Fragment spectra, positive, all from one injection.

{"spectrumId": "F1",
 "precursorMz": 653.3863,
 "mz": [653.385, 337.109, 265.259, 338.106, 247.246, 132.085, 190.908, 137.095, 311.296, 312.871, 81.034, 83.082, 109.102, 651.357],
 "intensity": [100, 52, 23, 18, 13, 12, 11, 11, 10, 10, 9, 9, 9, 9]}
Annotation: Small ions: 109.102 C8H13+, 81.034 C5H5O+. It comes off at 531 s.

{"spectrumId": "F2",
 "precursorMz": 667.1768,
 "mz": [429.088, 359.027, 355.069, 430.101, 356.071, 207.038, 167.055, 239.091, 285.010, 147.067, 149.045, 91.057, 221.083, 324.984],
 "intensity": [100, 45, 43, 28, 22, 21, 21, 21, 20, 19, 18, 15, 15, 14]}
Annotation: Reads as siloxane background ion. This scan alone may not settle the call. It comes off at 503 s.

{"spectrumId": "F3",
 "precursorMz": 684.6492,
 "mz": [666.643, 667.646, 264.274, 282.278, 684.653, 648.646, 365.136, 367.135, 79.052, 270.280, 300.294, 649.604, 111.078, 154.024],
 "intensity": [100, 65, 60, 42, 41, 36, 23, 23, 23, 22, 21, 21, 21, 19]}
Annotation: Likely the lipid Cer 42:0;O4 (C42H85NO5, [M+H]+). It comes off at 518 s.

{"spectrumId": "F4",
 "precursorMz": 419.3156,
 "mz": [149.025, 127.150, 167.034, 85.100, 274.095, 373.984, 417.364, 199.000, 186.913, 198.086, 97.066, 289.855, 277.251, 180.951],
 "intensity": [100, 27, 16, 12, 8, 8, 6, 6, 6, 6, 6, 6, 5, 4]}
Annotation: C26H43O4+; most likely C26H42O4 as [M+H]+. No structure assigned. Much of the strong signal is not assigned to this ion. It comes off at 511 s.

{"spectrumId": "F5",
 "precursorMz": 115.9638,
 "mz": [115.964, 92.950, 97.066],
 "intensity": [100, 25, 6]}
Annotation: Reads as inorganic or metal-containing ion. This scan alone may not settle the call. It comes off at 532 s.

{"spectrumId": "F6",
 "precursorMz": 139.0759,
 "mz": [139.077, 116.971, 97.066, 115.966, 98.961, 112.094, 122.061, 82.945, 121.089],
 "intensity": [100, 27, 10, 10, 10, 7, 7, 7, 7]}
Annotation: Losses from the precursor: C2H2O to 97.066. It comes off at 517 s.

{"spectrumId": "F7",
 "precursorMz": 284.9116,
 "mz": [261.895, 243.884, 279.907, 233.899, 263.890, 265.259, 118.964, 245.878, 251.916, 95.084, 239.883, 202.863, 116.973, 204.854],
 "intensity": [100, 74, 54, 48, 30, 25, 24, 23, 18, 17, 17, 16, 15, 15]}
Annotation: Reads as inorganic or metal-containing ion. This scan alone may not settle the call. It comes off at 523 s.

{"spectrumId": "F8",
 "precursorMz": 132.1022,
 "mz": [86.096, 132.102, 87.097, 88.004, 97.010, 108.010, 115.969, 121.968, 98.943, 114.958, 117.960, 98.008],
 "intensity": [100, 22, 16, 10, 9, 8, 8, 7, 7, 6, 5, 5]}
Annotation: C6H14NO2+; most likely C6H13NO2 as [M+H]+. No structure assigned. This scan alone may not settle the call. It comes off at 540 s.
Assigned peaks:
- 86.096 C5H12N+ loss of CH2O2
- 132.102 C6H14NO2+ precursor
Candidates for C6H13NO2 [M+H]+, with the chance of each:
- Leucine, CC(C)CC(N)C(=O)O 47%
- Isoleucine, CCC(C)C(N)C(=O)O 6%
- not listed 47%

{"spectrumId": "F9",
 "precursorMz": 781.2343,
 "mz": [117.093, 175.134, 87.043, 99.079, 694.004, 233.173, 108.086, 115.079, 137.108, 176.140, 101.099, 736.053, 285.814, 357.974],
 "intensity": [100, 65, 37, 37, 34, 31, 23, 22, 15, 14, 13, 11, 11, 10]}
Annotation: Small ions: 137.108 C8H13N2+. It comes off at 539 s.

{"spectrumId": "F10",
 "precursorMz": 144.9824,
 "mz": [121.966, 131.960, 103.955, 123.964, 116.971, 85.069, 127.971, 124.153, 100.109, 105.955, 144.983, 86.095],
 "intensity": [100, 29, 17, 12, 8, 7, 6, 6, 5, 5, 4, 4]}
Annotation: Reads as inorganic or metal-containing ion. It comes off at 522 s.

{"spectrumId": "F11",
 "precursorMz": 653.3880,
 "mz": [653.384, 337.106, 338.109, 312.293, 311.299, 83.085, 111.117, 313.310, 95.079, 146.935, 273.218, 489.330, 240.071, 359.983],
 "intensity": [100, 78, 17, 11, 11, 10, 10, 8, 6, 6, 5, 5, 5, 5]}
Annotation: Small ions: 111.117 C8H15+, 83.085 C6H11+. It comes off at 526 s.

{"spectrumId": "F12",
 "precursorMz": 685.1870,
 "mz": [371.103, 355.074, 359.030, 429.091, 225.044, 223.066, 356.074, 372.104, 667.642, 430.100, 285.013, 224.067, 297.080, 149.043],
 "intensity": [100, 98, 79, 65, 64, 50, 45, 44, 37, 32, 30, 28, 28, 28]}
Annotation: Reads as siloxane background ion. It comes off at 507 s.

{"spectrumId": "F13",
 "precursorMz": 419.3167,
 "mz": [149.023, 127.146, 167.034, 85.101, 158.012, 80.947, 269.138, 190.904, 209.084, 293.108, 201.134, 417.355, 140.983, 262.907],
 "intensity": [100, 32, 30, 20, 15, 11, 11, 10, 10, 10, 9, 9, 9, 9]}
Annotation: C26H43O4+; most likely C26H42O4 as [M+H]+. No structure assigned. It comes off at 508 s.
Assigned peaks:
- 85.101 C6H13+
- 149.023 C8H5O3+
- 167.034 C8H7O4+
Candidates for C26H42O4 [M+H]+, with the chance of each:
- Diisononyl phthalate, CC(C)CCCCCCOC(=O)c1ccccc1C(=O)OCCCCCCC(C)C 17%
- bis(3,4,4-trimethylhexyl) benzene-1,2-dicarboxylate, CCC(C)(C)C(C)CCOC(=O)c1ccccc1C(=O)OCCC(C)C(C)(C)CC 5%
- dinonan-5-yl benzene-1,2-dicarboxylate, CCCCC(CCCC)OC(=O)c1ccccc1C(=O)OC(CCCC)CCCC 4%
- Octyl decyl phthalate, CCCCCCCCCCOC(=O)c1ccccc1C(=O)OCCCCCCCC 3%
- bis(4,5,5-trimethylhexyl) benzene-1,2-dicarboxylate, CC(CCCOC(=O)c1ccccc1C(=O)OCCCC(C)C(C)(C)C)C(C)(C)C 3%
- not listed 68%

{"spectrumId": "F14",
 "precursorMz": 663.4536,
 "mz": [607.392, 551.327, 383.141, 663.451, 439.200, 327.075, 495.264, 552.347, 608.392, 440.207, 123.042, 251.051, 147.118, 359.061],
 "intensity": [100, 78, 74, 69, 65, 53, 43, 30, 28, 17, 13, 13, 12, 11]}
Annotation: Ion formula C42H64O4P+; adduct and structure open. This scan alone may not settle the call. It comes off at 540 s.
Assigned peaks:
- 383.141 C22H24O4P+
- 495.264 C30H40O4P+
- 551.327 C34H48O4P+
- 607.392 C38H56O4P+ loss of C4H8
- 663.451 C42H64O4P+ precursor
Candidates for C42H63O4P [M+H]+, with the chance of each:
- Tris(2,4-di-tert-butylphenyl)phosphate, CC(C)(C)c1ccc(OP(=O)(Oc2ccc(C(C)(C)C)cc2C(C)(C)C)Oc2ccc(C(C)(C)C)cc2C(C)(C)C)c(C(C)(C)C)c1 18%
- tris(2,6-ditert-butylphenyl) phosphate, CC(C)(C)c1cccc(C(C)(C)C)c1OP(=O)(Oc1c(C(C)(C)C)cccc1C(C)(C)C)Oc1c(C(C)(C)C)cccc1C(C)(C)C 3%
- not listed 79%

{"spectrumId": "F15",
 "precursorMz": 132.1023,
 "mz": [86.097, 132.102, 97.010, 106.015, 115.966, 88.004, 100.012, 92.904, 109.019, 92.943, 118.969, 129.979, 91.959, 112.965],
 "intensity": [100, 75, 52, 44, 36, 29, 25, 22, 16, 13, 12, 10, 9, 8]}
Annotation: [M+H]+ of C6H13NO2; a weak lead is Leucine, CC(C)CC(N)C(=O)O or something close to it. Much of the strong signal is not assigned to this ion. It comes off at 509 s.

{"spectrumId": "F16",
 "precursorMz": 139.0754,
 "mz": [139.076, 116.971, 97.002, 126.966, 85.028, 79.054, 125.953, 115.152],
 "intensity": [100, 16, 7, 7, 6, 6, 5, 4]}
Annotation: Tentative composition C8H11O2+. It comes off at 538 s.

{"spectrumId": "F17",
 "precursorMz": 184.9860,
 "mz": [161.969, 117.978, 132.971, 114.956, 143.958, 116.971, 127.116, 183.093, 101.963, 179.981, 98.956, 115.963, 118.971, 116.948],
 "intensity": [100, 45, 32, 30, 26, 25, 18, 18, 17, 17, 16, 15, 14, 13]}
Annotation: Reads as inorganic or metal-containing ion. This scan alone may not settle the call. It comes off at 515 s.

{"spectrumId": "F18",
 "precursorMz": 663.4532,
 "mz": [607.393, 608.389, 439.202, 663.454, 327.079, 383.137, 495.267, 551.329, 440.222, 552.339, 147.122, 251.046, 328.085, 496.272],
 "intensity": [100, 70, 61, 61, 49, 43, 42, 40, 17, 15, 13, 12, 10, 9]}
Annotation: Likely Tris(2,4-di-tert-butylphenyl)phosphate, CC(C)(C)c1ccc(OP(=O)(Oc2ccc(C(C)(C)C)cc2C(C)(C)C)Oc2ccc(C(C)(C)C)cc2C(C)(C)C)c(C(C)(C)C)c1 (C42H63O4P, [M+H]+). Likely class: Organic phosphoric acids and derivatives. It comes off at 541 s.
Assigned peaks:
- 251.046 C12H12O4P+
- 439.202 C26H32O4P+
- 495.267 C30H40O4P+
- 551.329 C34H48O4P+
- 552.339 C34H49O4P+•
- 607.393 C38H56O4P+ loss of C4H8
- 663.454 C42H64O4P+ precursor
Candidates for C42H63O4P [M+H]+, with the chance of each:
- Tris(2,4-di-tert-butylphenyl)phosphate, CC(C)(C)c1ccc(OP(=O)(Oc2ccc(C(C)(C)C)cc2C(C)(C)C)Oc2ccc(C(C)(C)C)cc2C(C)(C)C)c(C(C)(C)C)c1 72%
- not listed 28%

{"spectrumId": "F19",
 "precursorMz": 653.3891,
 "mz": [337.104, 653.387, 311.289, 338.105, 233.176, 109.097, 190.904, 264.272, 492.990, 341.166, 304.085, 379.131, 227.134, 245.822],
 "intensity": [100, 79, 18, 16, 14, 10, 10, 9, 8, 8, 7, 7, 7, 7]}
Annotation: No confident match or formula. It comes off at 532 s.

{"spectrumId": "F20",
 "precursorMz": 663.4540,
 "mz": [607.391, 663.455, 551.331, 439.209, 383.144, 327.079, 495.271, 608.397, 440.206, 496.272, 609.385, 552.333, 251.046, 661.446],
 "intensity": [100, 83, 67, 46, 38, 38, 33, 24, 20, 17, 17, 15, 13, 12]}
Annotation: Tentatively Tris(2,4-di-tert-butylphenyl)phosphate, CC(C)(C)c1ccc(OP(=O)(Oc2ccc(C(C)(C)C)cc2C(C)(C)C)Oc2ccc(C(C)(C)C)cc2C(C)(C)C)c(C(C)(C)C)c1 (C42H63O4P, [M+H]+). It comes off at 539 s.

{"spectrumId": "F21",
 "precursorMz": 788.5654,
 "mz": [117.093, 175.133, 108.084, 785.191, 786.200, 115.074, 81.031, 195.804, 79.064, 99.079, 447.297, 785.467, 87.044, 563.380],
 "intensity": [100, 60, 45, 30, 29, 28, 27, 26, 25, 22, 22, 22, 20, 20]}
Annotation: Small ions: 87.044 C4H7O2+. It comes off at 537 s.

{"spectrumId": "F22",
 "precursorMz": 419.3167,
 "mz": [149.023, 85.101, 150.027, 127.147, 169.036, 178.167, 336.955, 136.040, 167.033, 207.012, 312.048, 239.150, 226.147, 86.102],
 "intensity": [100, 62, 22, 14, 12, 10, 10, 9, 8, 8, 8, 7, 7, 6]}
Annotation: C26H43O4+; most likely C26H42O4 as [M+H]+. No structure assigned. It comes off at 509 s.
Assigned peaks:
- 85.101 C6H13+
- 127.147 C9H19+
- 149.023 C8H5O3+
Candidates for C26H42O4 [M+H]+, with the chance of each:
- Diisononyl phthalate, CC(C)CCCCCCOC(=O)c1ccccc1C(=O)OCCCCCCC(C)C 24%
- Octyl decyl phthalate, CCCCCCCCCCOC(=O)c1ccccc1C(=O)OCCCCCCCC 10%
- bis(4,5-dimethylheptyl) benzene-1,2-dicarboxylate, CCC(C)C(C)CCCOC(=O)c1ccccc1C(=O)OCCCC(C)C(C)CC 6%
- Dinonyl phthalate, CCCCCCCCCOC(=O)c1ccccc1C(=O)OCCCCCCCCC 5%
- Bis(3,5,5-trimethylhexyl) phthalate, CC(CCOC(=O)c1ccccc1C(=O)OCCC(C)CC(C)(C)C)CC(C)(C)C 4%
- not listed 51%

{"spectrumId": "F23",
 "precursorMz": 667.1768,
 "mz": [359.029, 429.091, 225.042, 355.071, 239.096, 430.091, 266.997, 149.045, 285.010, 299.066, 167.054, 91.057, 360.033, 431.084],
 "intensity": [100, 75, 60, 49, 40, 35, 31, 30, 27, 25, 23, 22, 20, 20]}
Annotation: Reads as siloxane background ion. It comes off at 505 s.

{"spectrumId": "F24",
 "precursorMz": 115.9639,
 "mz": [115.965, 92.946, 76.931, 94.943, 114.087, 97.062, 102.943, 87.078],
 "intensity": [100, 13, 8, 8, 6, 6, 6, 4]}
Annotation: Reads as inorganic or metal-containing ion. This scan alone may not settle the call. It comes off at 530 s.

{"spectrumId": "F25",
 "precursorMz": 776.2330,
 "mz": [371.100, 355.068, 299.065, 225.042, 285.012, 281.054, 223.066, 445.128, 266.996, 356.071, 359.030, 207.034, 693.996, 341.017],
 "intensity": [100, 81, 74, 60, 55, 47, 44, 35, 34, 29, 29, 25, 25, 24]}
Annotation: No confident match or formula. It comes off at 535 s.

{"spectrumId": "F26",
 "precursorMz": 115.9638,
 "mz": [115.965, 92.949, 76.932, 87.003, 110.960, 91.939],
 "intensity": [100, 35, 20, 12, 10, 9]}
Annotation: Reads as inorganic or metal-containing ion. This scan alone may not settle the call. It comes off at 528 s.

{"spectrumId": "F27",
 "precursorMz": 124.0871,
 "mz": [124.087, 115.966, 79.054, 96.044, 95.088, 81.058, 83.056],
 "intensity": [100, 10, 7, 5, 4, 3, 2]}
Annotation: Tentative composition C6H10N3+. It comes off at 514 s.

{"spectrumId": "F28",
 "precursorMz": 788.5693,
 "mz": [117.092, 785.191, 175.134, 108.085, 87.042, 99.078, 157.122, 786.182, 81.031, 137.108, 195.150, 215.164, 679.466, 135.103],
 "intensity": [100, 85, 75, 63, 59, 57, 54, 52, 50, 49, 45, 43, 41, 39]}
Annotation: Small ions: 137.108 C8H13N2+, 117.092 C6H13O2+. It comes off at 536 s.

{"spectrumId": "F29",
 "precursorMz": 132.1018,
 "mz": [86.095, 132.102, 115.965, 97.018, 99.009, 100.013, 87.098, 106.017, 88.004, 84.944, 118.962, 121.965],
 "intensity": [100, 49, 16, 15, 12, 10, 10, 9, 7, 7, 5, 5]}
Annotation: Ion formula C6H14NO2+; adduct and structure open. This scan alone may not settle the call. It comes off at 510 s.

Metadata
Acquired on: maXis
This injection: run type: blank
Study: CMI - UVA Fecal Metabolomics Longitudinal Dataset
MassIVE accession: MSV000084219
